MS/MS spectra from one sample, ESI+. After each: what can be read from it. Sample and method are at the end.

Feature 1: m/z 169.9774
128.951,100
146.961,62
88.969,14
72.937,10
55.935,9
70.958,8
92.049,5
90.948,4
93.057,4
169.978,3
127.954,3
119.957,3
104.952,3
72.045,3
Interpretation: Likely inorganic or metal-containing ion. (p = 0.80). RT 8.8 min.

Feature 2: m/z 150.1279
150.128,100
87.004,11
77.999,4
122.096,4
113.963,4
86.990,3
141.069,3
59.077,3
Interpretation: The ion is C10H16N+. This scan alone may not settle the call. RT 8.9 min.

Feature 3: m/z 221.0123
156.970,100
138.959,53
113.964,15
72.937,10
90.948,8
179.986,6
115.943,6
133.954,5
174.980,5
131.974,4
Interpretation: Likely inorganic or metal-containing ion. (p = 0.80). RT 8.8 min.

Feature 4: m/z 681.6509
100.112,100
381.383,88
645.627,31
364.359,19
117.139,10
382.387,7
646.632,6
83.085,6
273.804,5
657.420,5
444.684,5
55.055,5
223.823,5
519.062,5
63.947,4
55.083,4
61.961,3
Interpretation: Tentatively CCCCCCC(O)CCCCCCCCCCC(=O)NCCCCCCNC(=O)CCCCCCCCCCC(O)CCCCCC or a related isomer (C42H84N2O4, [M+H]+). Class: Fatty Acyls. (p = 0.57). RT 8.9 min.
Structure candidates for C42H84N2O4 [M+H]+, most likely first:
CCCCCCC(O)CCCCCCCCCCC(=O)NCCCCCCNC(=O)CCCCCCCCCCC(O)CCCCCC, p=57%
something else, p=43%
Peak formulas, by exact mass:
381.383 C24H49N2O+
117.139 C6H17N2+
100.112 C6H14N+
83.085 C6H11+
55.055 C4H7+

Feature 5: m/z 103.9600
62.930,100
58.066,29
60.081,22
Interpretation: Likely inorganic or metal-containing ion. This scan alone may not settle the call. (p = 0.78). RT 9.0 min.

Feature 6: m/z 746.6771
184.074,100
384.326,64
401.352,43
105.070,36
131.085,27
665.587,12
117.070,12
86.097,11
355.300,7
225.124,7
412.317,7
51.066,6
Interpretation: No annotation. RT 8.9 min.

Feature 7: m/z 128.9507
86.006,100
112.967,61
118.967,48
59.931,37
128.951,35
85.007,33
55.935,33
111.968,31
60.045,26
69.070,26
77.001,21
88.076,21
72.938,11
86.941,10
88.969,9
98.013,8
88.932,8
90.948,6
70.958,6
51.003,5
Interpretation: Likely inorganic or metal-containing ion. This scan alone may not settle the call. (p = 0.78). RT 8.8 min.

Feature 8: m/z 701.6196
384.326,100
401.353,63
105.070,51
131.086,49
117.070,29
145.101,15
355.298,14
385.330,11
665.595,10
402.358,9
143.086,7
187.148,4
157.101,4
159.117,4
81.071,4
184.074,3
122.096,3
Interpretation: Tentatively CCCCCCC(O)CCCCCCCCCCC(=O)NCc1cccc(CNC(=O)CCCCCCCCCCC(O)CCCCCC)c1 or a related isomer (C44H80N2O4, [M+H]+). Class: Fatty Acyls. (p = 0.52). RT 8.9 min.
Structure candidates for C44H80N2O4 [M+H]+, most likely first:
CCCCCCC(O)CCCCCCCCCCC(=O)NCc1cccc(CNC(=O)CCCCCCCCCCC(O)CCCCCC)c1, p=52%
something else, p=48%
Peak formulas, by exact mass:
401.353 C26H45N2O+
384.326 C26H42NO+
187.148 C14H19+
157.101 C12H13+
145.101 C11H13+
143.086 C11H11+
131.086 C10H11+
117.070 C9H9+
105.070 C8H9+

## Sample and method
Source: Mus musculus
Instrument: Q Exactive
Study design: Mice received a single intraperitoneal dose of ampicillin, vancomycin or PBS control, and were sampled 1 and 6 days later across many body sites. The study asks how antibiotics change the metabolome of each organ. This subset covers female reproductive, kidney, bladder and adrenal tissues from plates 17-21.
Extract: methanol-water (1:1)
Material: ovary
Sex: female
Method: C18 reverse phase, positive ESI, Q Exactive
Dataset: ABX 3D Mouse Plates 17-21
